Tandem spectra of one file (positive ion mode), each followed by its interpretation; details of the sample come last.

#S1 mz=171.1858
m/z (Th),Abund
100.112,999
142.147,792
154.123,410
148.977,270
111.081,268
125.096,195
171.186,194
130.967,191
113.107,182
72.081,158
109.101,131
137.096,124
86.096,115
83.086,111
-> Likely formula C10H22N2 ([M+H]+, ion C10H23N2+). Estimated probability 0.73. RT 2.4 min.

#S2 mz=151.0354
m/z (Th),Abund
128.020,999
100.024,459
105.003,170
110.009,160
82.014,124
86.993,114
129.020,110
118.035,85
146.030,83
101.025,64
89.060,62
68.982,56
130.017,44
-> Reads as magnesium adduct ion (MgC5H7N2O2+). Estimated probability 0.79. RT 2.5 min.

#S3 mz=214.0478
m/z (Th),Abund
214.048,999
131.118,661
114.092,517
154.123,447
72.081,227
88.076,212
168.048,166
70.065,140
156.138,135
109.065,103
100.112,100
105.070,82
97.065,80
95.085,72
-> The ion is C10H9NNaO3+. This ion alone may not settle the call. Some main peaks are unassigned, so the spectrum may be mixed. RT 2.4 min.

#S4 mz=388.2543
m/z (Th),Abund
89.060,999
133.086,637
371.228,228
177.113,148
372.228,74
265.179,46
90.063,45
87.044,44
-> Precursor loses NH3 to 371.228. Likely Octaethylene glycol, OCCOCCOCCOCCOCCOCCOCCOCCO (C16H34O9, [M+NH4]+). Class: Organooxygen compounds. Estimated probability 0.88. RT 2.4 min.
Candidates for C16H34O9 [M+NH4]+, with the chance of each: Octaethylene glycol, OCCOCCOCCOCCOCCOCCOCCOCCO, p=0.88; none of these, p=0.12

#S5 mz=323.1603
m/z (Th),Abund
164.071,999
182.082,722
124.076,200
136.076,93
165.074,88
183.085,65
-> Best ion formula, uncertain: C16H23N2O5+. Estimated probability 0.51. RT 2.7 min.

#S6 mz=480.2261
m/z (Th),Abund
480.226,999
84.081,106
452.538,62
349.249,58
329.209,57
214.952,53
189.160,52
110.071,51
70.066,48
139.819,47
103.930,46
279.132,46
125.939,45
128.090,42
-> The ion is C25H35KN3O4+. This ion alone may not settle the call. RT 2.6 min.

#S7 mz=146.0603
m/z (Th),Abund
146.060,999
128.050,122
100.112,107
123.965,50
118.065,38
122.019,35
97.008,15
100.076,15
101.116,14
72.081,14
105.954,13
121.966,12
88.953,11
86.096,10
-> Precursor loses H2O to 128.050, CO to 118.065. The ion is C9H8NO+. RT 2.4 min.

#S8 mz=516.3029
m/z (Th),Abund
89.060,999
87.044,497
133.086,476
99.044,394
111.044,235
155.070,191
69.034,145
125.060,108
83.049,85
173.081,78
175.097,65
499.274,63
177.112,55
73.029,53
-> Best ion formula, uncertain: C22H46NO12+. Estimated probability 0.69. RT 2.6 min.
Candidates for C22H42O12 [M+NH4]+, with the chance of each: OCCOCCOCCOCCOC1COC2C(OCCOCCOCCOCCO)COC12, p=0.28; O=C(CCCCC(=O)OCCOCCOCCOCCO)OCCOCCOCCOCCO, p=0.06; OCCOCCOCCOCCOCCOC1COC2C(OCCOCCOCCO)COC12 (in silico), p=0.03; none of these, p=0.63

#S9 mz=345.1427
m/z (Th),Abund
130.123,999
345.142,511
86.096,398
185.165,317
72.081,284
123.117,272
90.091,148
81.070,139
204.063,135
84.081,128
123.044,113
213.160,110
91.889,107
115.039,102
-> Best ion formula, uncertain: C16H22N2NaO5+. This ion alone may not settle the call. Estimated probability 0.53. RT 2.7 min.

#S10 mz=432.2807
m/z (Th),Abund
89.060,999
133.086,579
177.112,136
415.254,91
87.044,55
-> Likely Nonaethylene glycol, OCCOCCOCCOCCOCCOCCOCCOCCOCCO (C18H38O10, [M+NH4]+). Class: Organooxygen compounds. Estimated probability 0.88. RT 2.5 min.
Candidates for C18H38O10 [M+NH4]+, with the chance of each: Nonaethylene glycol, OCCOCCOCCOCCOCCOCCOCCOCCOCCO, p=0.88; none of these, p=0.12

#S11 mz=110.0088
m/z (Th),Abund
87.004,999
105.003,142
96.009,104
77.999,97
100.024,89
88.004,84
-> Reads as magnesium adduct ion (MgC3H4NO2+). Estimated probability 0.94. RT 2.6 min.

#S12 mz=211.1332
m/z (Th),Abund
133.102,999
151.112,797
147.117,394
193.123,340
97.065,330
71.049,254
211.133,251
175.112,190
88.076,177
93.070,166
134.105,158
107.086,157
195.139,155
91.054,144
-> Precursor loses H2O to 193.123, 2 H2O to 175.112, C2H4O2 to 151.112, CH2O2 + H2O to 147.117. By mass alone: 151.112 C10H15O+, 147.117 C11H15+, 133.102 C10H13+, 97.065 C6H9O+, 71.049 C4H7O+. RT 2.7 min.

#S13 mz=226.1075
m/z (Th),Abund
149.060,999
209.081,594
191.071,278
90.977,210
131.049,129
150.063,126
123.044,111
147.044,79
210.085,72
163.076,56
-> Precursor loses NH3 to 209.081, H2O + NH3 to 191.071. [M+NH4]+ of C11H12O4; a weak lead is 5-(3,4-Dihydroxybenzyl)-4,5-dihydrofuran-2(3H)-one, O=C1CCC(Cc2ccc(O)c(O)c2)O1 or something close to it. Estimated probability 0.57. RT 2.4 min.
Candidates, with the chance of each: 5-(3,4-Dihydroxybenzyl)-4,5-dihydrofuran-2(3H)-one, O=C1CCC(Cc2ccc(O)c(O)c2)O1 as [M+NH4]+, p=0.37; 5-(3',5'-dihydroxyphenyl)-gamma-valerolactone, O=C1CCC(Cc2cc(O)cc(O)c2)O1 as [M+NH4]+, p=0.12; 4-amino-5-(3,4-dihydroxyphenyl)pentanoic acid, NC(CCC(=O)O)Cc1ccc(O)c(O)c1 as [M+H]+, p=0.07; 5-[(2,3-dihydroxyphenyl)methyl]oxolan-2-one, O=C1CCC(Cc2cccc(O)c2O)O1 as [M+NH4]+, p=0.05; 4-[2-(3,4-dihydroxyphenyl)ethyl]oxetan-2-one, O=C1CC(CCc2ccc(O)c(O)c2)O1 as [M+NH4]+, p=0.04; none of these, p=0.35

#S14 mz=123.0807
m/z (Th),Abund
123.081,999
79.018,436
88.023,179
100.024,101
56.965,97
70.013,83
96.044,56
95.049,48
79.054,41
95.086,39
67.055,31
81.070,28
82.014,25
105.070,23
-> Precursor loses C2H4 to 95.049. Likely formula C8H10O ([M+H]+, ion C8H11O+). RT 2.5 min.

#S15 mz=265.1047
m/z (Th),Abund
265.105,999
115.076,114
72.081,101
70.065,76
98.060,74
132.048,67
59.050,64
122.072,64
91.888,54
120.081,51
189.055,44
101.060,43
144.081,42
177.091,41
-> By mass alone: 115.076 C6H11O2+, 98.060 C5H8NO+, 72.081 C4H10N+, 70.065 C4H8N+, 59.050 C3H7O+. Candidate ion formulas, none certain: C10H13N6O3+ (score 0.28, explains 68%). RT 2.7 min.

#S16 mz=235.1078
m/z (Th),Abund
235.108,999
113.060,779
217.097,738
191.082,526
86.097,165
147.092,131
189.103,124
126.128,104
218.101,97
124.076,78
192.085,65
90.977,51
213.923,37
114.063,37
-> Precursor loses H2O to 217.097, CH2O2 to 189.103. [M+H]+ of C12H14N2O3; best candidate, uncertain: 4-(2-hydroxyethyl)-6,7-dimethyl-1H-quinoxaline-2,3-dione, Cc1cc2[nH]c(=O)c(=O)n(CCO)c2cc1C. Estimated probability 0.50. RT 2.8 min.
Candidates for C12H14N2O3 [M+H]+, with the chance of each: 4-(2-hydroxyethyl)-6,7-dimethyl-1H-quinoxaline-2,3-dione, Cc1cc2[nH]c(=O)c(=O)n(CCO)c2cc1C, p=0.50; none of these, p=0.50

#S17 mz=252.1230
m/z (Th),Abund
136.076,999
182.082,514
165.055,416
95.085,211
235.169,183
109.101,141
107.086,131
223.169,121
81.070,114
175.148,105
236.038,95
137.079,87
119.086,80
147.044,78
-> [M+H]+ of C13H17NO4; best candidate, uncertain: Tyr-C4:0, CCCC(=O)NC(Cc1ccc(O)cc1)C(=O)O. Class: Carboxylic acids and derivatives. Estimated probability 0.53. RT 2.6 min.
Candidates for C13H17NO4 [M+H]+, with the chance of each: Tyr-C4:0, CCCC(=O)NC(Cc1ccc(O)cc1)C(=O)O, p=0.53; CC(C)C(=O)NC(Cc1ccc(O)cc1)C(=O)O, p=0.06; none of these, p=0.41

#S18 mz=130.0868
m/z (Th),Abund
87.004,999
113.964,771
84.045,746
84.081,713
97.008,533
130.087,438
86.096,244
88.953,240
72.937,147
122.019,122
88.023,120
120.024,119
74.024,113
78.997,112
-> Precursor loses CO2 to 86.096, CH2O2 to 84.081, C2H6O to 84.045, C4H8 to 74.024. Likely formula C6H11NO2 ([M+H]+, ion C6H12NO2+). Some main peaks are unassigned, so the spectrum may be mixed. RT 2.7 min.

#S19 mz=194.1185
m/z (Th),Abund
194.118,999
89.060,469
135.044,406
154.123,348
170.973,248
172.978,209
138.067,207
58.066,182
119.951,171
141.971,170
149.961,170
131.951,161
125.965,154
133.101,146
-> Precursor loses C3H9N to 135.044. By mass alone: 154.123 C9H16NO+, 138.067 C6H8N3O+, 133.101 C10H13+, 89.060 C4H9O2+, 58.066 C3H8N+. RT 2.7 min.

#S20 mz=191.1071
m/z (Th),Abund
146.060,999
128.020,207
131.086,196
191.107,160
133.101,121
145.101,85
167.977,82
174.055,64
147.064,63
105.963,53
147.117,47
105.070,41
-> Precursor loses C2H4O2 to 131.086. The ion is C12H15O2+. A better scan would help confirm this. Some main peaks are unassigned, so the spectrum may be mixed. RT 2.6 min.

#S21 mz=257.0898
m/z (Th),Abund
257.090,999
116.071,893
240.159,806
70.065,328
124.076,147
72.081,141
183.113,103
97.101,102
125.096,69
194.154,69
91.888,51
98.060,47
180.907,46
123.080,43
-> [M+Na]+ of C12H14N2O3; best candidate, uncertain: 4-(2-hydroxyethyl)-6,7-dimethyl-1H-quinoxaline-2,3-dione, Cc1cc2[nH]c(=O)c(=O)n(CCO)c2cc1C. This ion alone may not settle the call. Estimated probability 0.51. RT 2.8 min.

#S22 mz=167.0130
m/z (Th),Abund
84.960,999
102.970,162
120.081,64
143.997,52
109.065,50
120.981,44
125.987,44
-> Likely inorganic or metal-containing ion. Estimated probability 0.80. RT 2.4 min.

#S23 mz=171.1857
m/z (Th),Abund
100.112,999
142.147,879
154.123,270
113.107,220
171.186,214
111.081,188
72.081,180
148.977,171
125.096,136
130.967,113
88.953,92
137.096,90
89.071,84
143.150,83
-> Likely formula C10H22N2 ([M+H]+, ion C10H23N2+). Estimated probability 0.89. RT 2.8 min.

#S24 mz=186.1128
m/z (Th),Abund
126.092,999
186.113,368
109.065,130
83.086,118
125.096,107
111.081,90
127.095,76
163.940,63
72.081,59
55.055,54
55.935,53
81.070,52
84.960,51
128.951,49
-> Precursor loses C2H4O2 to 126.092. Likely formula C9H15NO3 ([M+H]+, ion C9H16NO3+). A better scan would help confirm this. Estimated probability 0.89. RT 2.6 min.

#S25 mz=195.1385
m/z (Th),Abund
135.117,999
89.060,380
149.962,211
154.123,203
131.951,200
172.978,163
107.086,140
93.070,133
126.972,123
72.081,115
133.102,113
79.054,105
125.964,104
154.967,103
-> Precursor loses C2H4O2 to 135.117. Likely formula C12H18O2 ([M+H]+, ion C12H19O2+). Estimated probability 0.73. RT 2.6 min.

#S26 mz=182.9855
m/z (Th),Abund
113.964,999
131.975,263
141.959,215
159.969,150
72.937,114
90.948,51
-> Likely inorganic or metal-containing ion. Estimated probability 0.80. RT 2.7 min.

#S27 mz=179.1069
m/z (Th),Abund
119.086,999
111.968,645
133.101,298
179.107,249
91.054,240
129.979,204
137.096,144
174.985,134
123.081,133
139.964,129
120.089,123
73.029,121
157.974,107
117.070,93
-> Precursor loses C2H2O to 137.096, CH2O2 to 133.101, C2H4O2 to 119.086. Likely formula C11H14O2 ([M+H]+, ion C11H15O2+). Estimated probability 0.77. RT 2.7 min.

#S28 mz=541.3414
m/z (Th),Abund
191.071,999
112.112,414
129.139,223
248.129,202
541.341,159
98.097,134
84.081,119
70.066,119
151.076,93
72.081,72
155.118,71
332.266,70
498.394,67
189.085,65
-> Likely formula C30H44N4O5 ([M+H]+, ion C30H45N4O5+). Estimated probability 0.86. RT 2.4 min.

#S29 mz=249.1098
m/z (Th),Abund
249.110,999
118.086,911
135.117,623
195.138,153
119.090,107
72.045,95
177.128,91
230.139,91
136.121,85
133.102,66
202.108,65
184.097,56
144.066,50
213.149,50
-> Best ion formula, uncertain: C12H18NaO4+. A better scan would help confirm this. RT 2.6 min.
